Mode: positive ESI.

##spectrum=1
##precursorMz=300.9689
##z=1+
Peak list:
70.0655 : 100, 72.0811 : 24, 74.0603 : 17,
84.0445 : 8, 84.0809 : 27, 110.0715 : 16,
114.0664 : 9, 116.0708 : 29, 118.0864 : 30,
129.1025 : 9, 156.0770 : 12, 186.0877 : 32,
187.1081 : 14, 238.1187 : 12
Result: Small ions: 84.0809 C5H10N+, 84.0445 C4H6NO+, 74.0603 C3H8NO+, 72.0811 C4H10N+, 70.0655 C4H8N+. Possible markers: 84.0809 (lysine or pipecolate immonium), 70.0655 (proline immonium). No confident formula. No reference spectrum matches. Eluted at 0.2 min.

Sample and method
Organism or sample type: Homo sapiens
MS platform: Q Exactive
Study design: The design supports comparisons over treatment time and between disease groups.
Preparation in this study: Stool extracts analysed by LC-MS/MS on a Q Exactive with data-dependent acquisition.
This injection: material: feces; time: week 4; clinical group: ulcerative colitis
Project: Untargeted Metabolomics Samples UCSD
Keywords: untargeted metabolomics, LCMS
